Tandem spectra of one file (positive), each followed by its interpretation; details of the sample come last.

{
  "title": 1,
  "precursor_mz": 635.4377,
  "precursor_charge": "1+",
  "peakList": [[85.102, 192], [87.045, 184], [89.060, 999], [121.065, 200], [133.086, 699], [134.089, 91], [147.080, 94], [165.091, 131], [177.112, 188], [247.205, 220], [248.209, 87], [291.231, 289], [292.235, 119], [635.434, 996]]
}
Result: Formula candidates: C34H59N4O7+ 0.25. Small ions: 133.086 C6H13O3+, 121.065 C8H9O+, 89.060 C4H9O2+, 87.045 C4H7O2+, 85.102 C6H13+. Often a marker: 133.086 (polyethylene glycol unit), 89.060 (polyethylene glycol unit); isomers are possible. Retention 5.4 min.

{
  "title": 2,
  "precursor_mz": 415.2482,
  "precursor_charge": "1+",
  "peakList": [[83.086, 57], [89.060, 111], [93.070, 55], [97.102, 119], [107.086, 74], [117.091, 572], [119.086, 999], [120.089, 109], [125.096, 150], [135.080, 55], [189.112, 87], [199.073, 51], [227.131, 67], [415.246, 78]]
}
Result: Small ions: 119.086 C9H11+, 117.091 C6H13O2+, 107.086 C8H11+, 97.102 C7H13+, 93.070 C7H9+, 89.060 C4H9O2+, 83.086 C6H11+. Retention 5.0 min.

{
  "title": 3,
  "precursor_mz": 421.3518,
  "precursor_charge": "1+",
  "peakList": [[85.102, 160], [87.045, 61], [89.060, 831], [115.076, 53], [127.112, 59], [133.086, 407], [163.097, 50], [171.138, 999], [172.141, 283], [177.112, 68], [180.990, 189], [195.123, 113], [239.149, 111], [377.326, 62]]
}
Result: Ion C23H49O6+, likely [M+H]+ of C23H48O6; structure open. Retention 5.7 min.
Peak assignments: 85.102 C6H13+; 87.045 C4H7O2+; 115.076 C6H11O2+; 127.112 C8H15O+; 163.097 C7H15O4+; 171.138 C10H19O2+; 195.123 C8H19O5+; 239.149 C10H23O6+ loss of C13H26; 377.326 C21H45O5+ loss of C2H4O
Possible structures for C23H48O6 [M+H]+ (probability): 2-[2-[2-[2-(2-tridecoxyethoxy)ethoxy]ethoxy]ethoxy]ethanol, CCCCCCCCCCCCCOCCOCCOCCOCCOCCO, p=26%; other, p=74%

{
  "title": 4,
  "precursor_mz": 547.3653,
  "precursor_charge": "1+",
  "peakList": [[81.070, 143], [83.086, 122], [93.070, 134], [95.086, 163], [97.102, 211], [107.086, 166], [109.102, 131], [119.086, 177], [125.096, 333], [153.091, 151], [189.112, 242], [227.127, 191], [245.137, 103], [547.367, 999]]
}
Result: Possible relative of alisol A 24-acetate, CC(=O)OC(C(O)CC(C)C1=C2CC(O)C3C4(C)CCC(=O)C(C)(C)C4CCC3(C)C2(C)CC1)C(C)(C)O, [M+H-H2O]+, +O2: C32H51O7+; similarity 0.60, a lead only. Formula candidates: C32H51O7+ 0.23. Small ions: 119.086 C9H11+, 109.102 C8H13+, 107.086 C8H11+, 97.102 C7H13+, 95.086 C7H11+, 93.070 C7H9+, 83.086 C6H11+, 81.070 C6H9+. Retention 4.9 min.

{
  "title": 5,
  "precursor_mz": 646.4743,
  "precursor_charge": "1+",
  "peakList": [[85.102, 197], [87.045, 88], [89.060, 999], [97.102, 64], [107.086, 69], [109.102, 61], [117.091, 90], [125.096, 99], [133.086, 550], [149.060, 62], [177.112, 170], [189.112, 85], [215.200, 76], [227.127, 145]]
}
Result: Tentatively CCCCCCCCCOCCOCCOCCOCCOCCOCCOCCOCCOCCOCCOCCO or a related isomer (C31H64O12, [M+NH4]+). Retention 5.1 min.
Peak assignments: 85.102 C6H13+; 87.045 C4H7O2+; 89.060 C4H9O2+; 97.102 C7H13+; 107.086 C8H11+; 109.102 C8H13+; 117.091 C6H13O2+; 133.086 C6H13O3+; 149.060 C9H9O2+; 177.112 C8H17O4+; 189.112 C9H17O4+; 215.200 C13H27O2+; 227.127 C12H19O4+
Possible structures for C31H64O12 [M+NH4]+ (probability): CCCCCCCCCOCCOCCOCCOCCOCCOCCOCCOCCOCCOCCOCCO, p=36%; other, p=64%

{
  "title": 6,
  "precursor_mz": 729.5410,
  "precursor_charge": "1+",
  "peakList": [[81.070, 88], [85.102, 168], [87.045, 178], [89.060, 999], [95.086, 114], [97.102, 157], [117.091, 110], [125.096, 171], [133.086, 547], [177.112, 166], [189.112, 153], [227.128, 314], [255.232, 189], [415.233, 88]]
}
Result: Small ions: 133.086 C6H13O3+, 117.091 C6H13O2+, 97.102 C7H13+, 95.086 C7H11+, 89.060 C4H9O2+, 87.045 C4H7O2+, 85.102 C6H13+, 81.070 C6H9+. Often a marker: 133.086 (polyethylene glycol unit), 89.060 (polyethylene glycol unit); isomers are possible. Retention 5.6 min.

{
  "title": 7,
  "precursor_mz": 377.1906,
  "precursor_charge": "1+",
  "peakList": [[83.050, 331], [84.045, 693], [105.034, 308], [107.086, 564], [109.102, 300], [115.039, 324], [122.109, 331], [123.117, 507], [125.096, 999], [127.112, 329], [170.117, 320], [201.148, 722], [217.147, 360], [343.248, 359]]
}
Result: Small ions: 127.112 C8H15O+, 123.117 C9H15+, 115.039 C5H7O3+, 109.102 C8H13+, 107.086 C8H11+, 84.045 C4H6NO+, 83.050 C5H7O+. Often a marker: 84.045 (glutamate or glutamine fragment); isomers are possible. Retention 5.0 min.

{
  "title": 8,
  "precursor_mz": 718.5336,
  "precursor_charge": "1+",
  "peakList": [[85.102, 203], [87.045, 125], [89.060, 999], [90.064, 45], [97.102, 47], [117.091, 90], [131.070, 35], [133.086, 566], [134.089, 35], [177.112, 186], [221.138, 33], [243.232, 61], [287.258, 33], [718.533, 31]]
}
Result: Small ions: 133.086 C6H13O3+, 117.091 C6H13O2+, 89.060 C4H9O2+, 87.045 C4H7O2+, 85.102 C6H13+. Often a marker: 133.086 (polyethylene glycol unit), 89.060 (polyethylene glycol unit); isomers are possible. Retention 5.3 min.

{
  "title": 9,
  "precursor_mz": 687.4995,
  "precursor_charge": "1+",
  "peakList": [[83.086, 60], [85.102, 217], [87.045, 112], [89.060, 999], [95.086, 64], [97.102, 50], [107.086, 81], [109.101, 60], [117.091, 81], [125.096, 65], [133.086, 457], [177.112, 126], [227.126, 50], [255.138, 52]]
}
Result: Ion formula probably C34H67N6O8+. The call may need more than this one scan. Retention 5.2 min.
Peak assignments: 83.086 C6H11+; 85.102 C6H13+; 87.045 C4H7O2+; 95.086 C7H11+; 97.102 C7H13+; 107.086 C8H11+; 109.101 C8H13+; 117.091 C6H13O2+; 227.126 C8H15N6O2+; 255.138 C17H19O2+

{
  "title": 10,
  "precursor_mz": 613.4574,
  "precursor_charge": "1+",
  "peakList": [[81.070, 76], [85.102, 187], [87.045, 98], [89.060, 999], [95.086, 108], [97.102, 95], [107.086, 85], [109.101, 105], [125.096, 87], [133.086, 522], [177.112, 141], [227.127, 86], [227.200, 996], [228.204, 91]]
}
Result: Small ions: 133.086 C6H13O3+, 109.101 C8H13+, 107.086 C8H11+, 97.102 C7H13+, 95.086 C7H11+, 89.060 C4H9O2+, 87.045 C4H7O2+, 85.102 C6H13+, 81.070 C6H9+. Often a marker: 133.086 (polyethylene glycol unit), 89.060 (polyethylene glycol unit); isomers are possible. Retention 5.4 min.

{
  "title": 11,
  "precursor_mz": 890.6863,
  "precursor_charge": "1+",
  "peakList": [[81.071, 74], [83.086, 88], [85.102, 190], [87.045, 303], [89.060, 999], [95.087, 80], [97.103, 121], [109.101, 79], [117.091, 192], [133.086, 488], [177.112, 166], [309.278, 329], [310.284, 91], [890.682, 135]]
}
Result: Small ions: 133.086 C6H13O3+, 117.091 C6H13O2+, 109.101 C8H13+, 89.060 C4H9O2+, 87.045 C4H7O2+, 85.102 C6H13+, 83.086 C6H11+, 81.071 C6H9+. Often a marker: 133.086 (polyethylene glycol unit), 89.060 (polyethylene glycol unit); isomers are possible. Retention 5.8 min.

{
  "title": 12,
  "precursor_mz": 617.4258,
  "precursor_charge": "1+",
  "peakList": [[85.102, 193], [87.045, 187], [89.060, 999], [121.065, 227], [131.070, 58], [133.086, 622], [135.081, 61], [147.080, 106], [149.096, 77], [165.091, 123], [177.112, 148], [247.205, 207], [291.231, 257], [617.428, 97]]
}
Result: Likely Nonoxynol-9, CCCCCCCCCc1ccc(OCCOCCOCCOCCOCCOCCOCCOCCOCCO)cc1 (C33H60O10, [M+H]+). Likely class: Phenol ethers. Retention 5.4 min.
Peak assignments: 85.102 C6H13+ from *CCCCCC; 87.045 C4H7O2+; 89.060 C4H9O2+ from *CCOCCO; 121.065 C8H9O+; 131.070 C6H11O3+; 133.086 C6H13O3+ from *CCOCCOCCO; 147.080 C10H11O+; 149.096 C10H13O+; 165.091 C10H13O2+; 177.112 C8H17O4+ from *CCOCCOCCOCCO; 247.205 C17H27O+ from *CCOc1ccc(CCCCCCCCC)cc1; 291.231 C19H31O2+ from *CCOCCOc1ccc(CCCCCCCCC)cc1; 617.428 precursor
Possible structures for C33H60O10 [M+H]+ (probability): Nonoxynol-9, CCCCCCCCCc1ccc(OCCOCCOCCOCCOCCOCCOCCOCCOCCO)cc1, p=72%; CCC(C)CC(C)(CC)c1ccc(OCCOCCOCCOCCOCCOCCOCCOCCOCCO)cc1, p=4%; other, p=24%

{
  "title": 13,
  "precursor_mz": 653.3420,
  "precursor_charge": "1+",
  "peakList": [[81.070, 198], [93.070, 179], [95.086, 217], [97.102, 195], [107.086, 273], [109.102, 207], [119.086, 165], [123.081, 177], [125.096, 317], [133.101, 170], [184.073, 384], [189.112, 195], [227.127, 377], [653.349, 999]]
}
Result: Formula candidates: C36H49N2O9+ 0.11. Small ions: 133.101 C10H13+, 119.086 C9H11+, 109.102 C8H13+, 107.086 C8H11+, 97.102 C7H13+, 95.086 C7H11+, 93.070 C7H9+, 81.070 C6H9+. Retention 4.9 min.

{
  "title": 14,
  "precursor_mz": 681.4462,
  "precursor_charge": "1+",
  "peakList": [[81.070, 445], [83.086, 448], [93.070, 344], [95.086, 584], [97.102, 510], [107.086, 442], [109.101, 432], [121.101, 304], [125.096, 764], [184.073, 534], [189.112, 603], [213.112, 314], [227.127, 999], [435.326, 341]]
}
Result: Small ions: 109.101 C8H13+, 107.086 C8H11+, 97.102 C7H13+, 95.086 C7H11+, 93.070 C7H9+, 83.086 C6H11+, 81.070 C6H9+. Retention 5.6 min.

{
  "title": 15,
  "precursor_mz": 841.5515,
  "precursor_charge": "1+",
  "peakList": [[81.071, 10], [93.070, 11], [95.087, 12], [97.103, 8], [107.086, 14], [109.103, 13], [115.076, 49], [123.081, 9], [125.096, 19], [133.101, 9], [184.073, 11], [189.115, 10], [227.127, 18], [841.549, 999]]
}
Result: Ion formula probably C40H82NaO16+. Another ion of the same compound would help confirm this. Retention 5.2 min.
Peak assignments: 81.071 C6H9+; 93.070 C7H9+; 107.086 C8H11+; 115.076 C6H11O2+; 133.101 C10H13+; 184.073 C9H12O4+•; 227.127 C12H19O4+; 841.549 precursor

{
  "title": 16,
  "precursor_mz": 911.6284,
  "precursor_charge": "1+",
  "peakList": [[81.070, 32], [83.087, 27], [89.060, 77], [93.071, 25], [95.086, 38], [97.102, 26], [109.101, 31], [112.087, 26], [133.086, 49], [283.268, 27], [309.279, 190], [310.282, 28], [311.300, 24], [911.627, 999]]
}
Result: Ion C45H92NaO16+, likely [M+Na]+ of C45H92O16; structure open. Another ion of the same compound would help confirm this. Retention 5.8 min.
Peak assignments: 81.070 C6H9+; 89.060 C4H9O2+; 95.086 C7H11+; 97.102 C7H13+; 109.101 C8H13+; 133.086 C6H13O3+; 309.279 C20H37O2+; 911.627 precursor

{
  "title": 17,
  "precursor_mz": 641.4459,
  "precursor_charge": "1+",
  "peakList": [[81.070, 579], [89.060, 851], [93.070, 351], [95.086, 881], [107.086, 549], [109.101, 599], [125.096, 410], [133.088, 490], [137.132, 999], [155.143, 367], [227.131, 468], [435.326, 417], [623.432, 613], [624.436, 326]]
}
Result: Small ions: 137.132 C10H17+, 109.101 C8H13+, 107.086 C8H11+, 95.086 C7H11+, 93.070 C7H9+, 89.060 C4H9O2+, 81.070 C6H9+. Often a marker: 89.060 (polyethylene glycol unit); isomers are possible. Retention 5.3 min.

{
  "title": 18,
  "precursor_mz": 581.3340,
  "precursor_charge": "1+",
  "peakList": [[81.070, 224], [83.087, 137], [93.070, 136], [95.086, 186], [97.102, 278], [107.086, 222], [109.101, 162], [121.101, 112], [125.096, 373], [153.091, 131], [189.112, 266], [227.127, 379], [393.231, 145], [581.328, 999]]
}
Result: Small ions: 109.101 C8H13+, 107.086 C8H11+, 97.102 C7H13+, 95.086 C7H11+, 93.070 C7H9+, 81.070 C6H9+. Retention 5.0 min.

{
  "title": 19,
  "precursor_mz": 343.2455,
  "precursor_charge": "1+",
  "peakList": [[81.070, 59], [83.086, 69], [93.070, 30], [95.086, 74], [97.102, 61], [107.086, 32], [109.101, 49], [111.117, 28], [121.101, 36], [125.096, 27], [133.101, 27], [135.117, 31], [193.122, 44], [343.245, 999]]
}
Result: Ion C17H36NaO5+, likely [M+Na]+ of C17H36O5; structure open. Likely class: Organooxygen compounds. Another ion of the same compound would help confirm this. Retention 5.1 min.
Peak assignments: 81.070 C6H9+; 83.086 C6H11+; 93.070 C7H9+; 95.086 C7H11+; 97.102 C7H13+; 107.086 C8H11+; 109.101 C8H13+; 111.117 C8H15+; 133.101 C10H13+; 135.117 C10H15+; 343.245 precursor

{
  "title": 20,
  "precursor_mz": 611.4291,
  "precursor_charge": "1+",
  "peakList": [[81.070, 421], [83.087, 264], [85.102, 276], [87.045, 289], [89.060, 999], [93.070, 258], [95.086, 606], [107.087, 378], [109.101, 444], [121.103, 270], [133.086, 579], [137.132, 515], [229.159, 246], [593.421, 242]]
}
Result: Losses from the precursor: H2O to 593.421. Small ions: 137.132 C10H17+, 133.086 C6H13O3+, 109.101 C8H13+, 95.086 C7H11+, 93.070 C7H9+, 89.060 C4H9O2+, 87.045 C4H7O2+, 85.102 C6H13+, 81.070 C6H9+. Often a marker: 133.086 (polyethylene glycol unit), 89.060 (polyethylene glycol unit); isomers are possible. Retention 5.6 min.

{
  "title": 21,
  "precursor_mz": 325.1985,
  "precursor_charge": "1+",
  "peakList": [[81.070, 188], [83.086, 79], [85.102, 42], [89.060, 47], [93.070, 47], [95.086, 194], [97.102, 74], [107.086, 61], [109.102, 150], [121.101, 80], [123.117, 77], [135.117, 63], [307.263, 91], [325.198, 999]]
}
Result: Small ions: 135.117 C10H15+, 123.117 C9H15+, 109.102 C8H13+, 107.086 C8H11+, 97.102 C7H13+, 95.086 C7H11+, 93.070 C7H9+, 89.060 C4H9O2+, 85.102 C6H13+, 83.086 C6H11+, 81.070 C6H9+. Often a marker: 89.060 (polyethylene glycol unit); isomers are possible. Retention 5.6 min.

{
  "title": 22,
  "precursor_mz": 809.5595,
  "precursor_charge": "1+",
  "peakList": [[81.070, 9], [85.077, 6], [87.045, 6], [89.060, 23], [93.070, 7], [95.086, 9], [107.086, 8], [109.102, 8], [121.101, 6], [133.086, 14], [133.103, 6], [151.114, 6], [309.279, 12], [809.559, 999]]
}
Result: Ion C40H82NaO14+, likely [M+Na]+ of C40H82O14; structure open. Likely class: Organooxygen compounds. Another ion of the same compound would help confirm this. Retention 5.7 min.
Peak assignments: 81.070 C6H9+; 89.060 C4H9O2+; 93.070 C7H9+; 95.086 C7H11+; 107.086 C8H11+; 109.102 C8H13+; 133.086 C6H13O3+; 309.279 C20H37O2+; 809.559 precursor

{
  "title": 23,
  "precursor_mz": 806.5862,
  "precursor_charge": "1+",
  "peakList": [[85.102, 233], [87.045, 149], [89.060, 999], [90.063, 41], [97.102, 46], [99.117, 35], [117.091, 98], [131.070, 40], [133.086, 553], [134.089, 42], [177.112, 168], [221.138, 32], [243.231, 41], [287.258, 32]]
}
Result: Tentatively CCCCCCCCCCCOCCOCCOCCOCCOCCOCCOCCOCCOCCOCCOCCOCCOCCOCCO or a related isomer (C39H80O15, [M+NH4]+). Retention 5.3 min.
Peak assignments: 85.102 C6H13+; 87.045 C4H7O2+; 89.060 C4H9O2+; 97.102 C7H13+; 117.091 C6H13O2+; 133.086 C6H13O3+; 177.112 C8H17O4+; 243.231 C15H31O2+
Possible structures for C39H80O15 [M+NH4]+ (probability): CCCCCCCCCCCOCCOCCOCCOCCOCCOCCOCCOCCOCCOCCOCCOCCOCCOCCO, p=51%; other, p=49%

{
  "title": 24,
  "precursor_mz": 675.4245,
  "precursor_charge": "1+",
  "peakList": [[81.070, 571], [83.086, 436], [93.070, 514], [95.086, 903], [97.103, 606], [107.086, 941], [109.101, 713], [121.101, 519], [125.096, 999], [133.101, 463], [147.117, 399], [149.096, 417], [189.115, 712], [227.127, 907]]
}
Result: Small ions: 149.096 C10H13O+, 147.117 C11H15+, 133.101 C10H13+, 109.101 C8H13+, 107.086 C8H11+, 95.086 C7H11+, 93.070 C7H9+, 83.086 C6H11+, 81.070 C6H9+. Retention 5.1 min.

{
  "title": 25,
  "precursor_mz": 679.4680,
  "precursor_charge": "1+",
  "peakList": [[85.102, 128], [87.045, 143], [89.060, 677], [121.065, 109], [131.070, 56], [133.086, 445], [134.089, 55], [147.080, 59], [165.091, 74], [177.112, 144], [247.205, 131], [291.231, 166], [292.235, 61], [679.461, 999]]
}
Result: Small ions: 133.086 C6H13O3+, 131.070 C6H11O3+, 121.065 C8H9O+, 89.060 C4H9O2+, 87.045 C4H7O2+, 85.102 C6H13+. Often a marker: 133.086 (polyethylene glycol unit), 89.060 (polyethylene glycol unit); isomers are possible. Retention 5.4 min.

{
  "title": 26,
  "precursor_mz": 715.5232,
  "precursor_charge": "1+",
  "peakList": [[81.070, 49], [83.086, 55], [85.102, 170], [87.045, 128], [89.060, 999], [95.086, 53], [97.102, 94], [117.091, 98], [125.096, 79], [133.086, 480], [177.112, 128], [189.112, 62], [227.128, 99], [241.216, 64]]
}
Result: Ion C36H75O13+, likely [M+H]+ of C36H74O13; structure open. Likely class: Organooxygen compounds. A better scan would help confirm this. Retention 5.5 min.
Peak assignments: 81.070 C6H9+; 83.086 C6H11+; 85.102 C6H13+; 87.045 C4H7O2+; 89.060 C4H9O2+; 95.086 C7H11+; 97.102 C7H13+; 117.091 C6H13O2+; 133.086 C6H13O3+; 177.112 C8H17O4+; 189.112 C9H17O4+; 227.128 C12H19O4+; 241.216 C15H29O2+
Possible structures for C36H74O13 [M+H]+ (probability): CCCCCCCCCCCCOCCOCCOCCOCCOCCOCCOCCOCCOCCOCCOCCOCCO, p=30%; other, p=70%

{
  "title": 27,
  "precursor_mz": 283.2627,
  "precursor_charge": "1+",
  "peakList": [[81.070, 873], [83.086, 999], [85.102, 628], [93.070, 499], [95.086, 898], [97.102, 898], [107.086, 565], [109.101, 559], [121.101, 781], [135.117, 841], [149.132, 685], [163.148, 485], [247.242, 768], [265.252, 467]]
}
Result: Ion C18H35O2+, likely [M+H]+ of C18H34O2; structure open. Likely class: Fatty Acyls. Retention 5.5 min.
Peak assignments: 81.070 C6H9+; 83.086 C6H11+; 85.102 C6H13+ loss of C12H22O2; 93.070 C7H9+ loss of C11H26O2; 95.086 C7H11+ loss of C11H24O2; 97.102 C7H13+ loss of C11H22O2; 107.086 C8H11+ loss of C10H24O2; 109.101 C8H13+ loss of C10H22O2; 135.117 C10H15+ loss of C8H20O2; 149.132 C11H17+ loss of C7H18O2; 247.242 C18H31+ loss of 2 H2O; 265.252 C18H33O+ loss of H2O

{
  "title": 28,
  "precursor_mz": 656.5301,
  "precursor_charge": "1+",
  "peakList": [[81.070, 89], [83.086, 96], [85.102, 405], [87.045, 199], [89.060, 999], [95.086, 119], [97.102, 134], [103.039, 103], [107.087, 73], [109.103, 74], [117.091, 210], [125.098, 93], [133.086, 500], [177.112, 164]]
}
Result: Tentatively CCCCCCCCCCCCCCCCOCCOCCOCCOCCOCCOCCOCCOCCOCCO or a related isomer (C34H70O10, [M+NH4]+). Likely class: Organooxygen compounds. Retention 5.9 min.
Peak assignments: 81.070 C6H9+; 83.086 C6H11+; 85.102 C6H13+; 87.045 C4H7O2+; 95.086 C7H11+; 97.102 C7H13+; 103.039 C4H7O3+; 117.091 C6H13O2+

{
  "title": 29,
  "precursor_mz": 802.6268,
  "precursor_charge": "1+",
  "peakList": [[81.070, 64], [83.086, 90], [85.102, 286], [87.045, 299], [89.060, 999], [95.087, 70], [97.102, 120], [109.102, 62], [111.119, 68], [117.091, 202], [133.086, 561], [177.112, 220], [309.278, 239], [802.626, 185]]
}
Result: Tentatively CCCCCCCCCCCCCCCCCOCCOCCOCCOCCOCCOCCOCCOCCOCCOCCOCCOCCO or a related isomer (C41H84O13, [M+NH4]+). Likely class: Organooxygen compounds. Retention 5.9 min.
Peak assignments: 81.070 C6H9+; 83.086 C6H11+; 85.102 C6H13+; 87.045 C4H7O2+; 89.060 C4H9O2+; 97.102 C7H13+; 109.102 C8H13+; 117.091 C6H13O2+; 133.086 C6H13O3+; 177.112 C8H17O4+; 309.278 C20H37O2+; 802.626 precursor

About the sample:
Species named by the depositors: Homo sapiens
Acquired on: Q Exactive
Preparation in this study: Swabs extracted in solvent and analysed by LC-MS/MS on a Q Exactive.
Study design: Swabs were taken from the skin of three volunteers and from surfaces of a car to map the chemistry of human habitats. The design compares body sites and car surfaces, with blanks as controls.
Area: passenger
Material: car surface swab
Project: MS Group 3 through 3
Keywords: GNPS, Environmental Chemistry, Human Habitats
Accession: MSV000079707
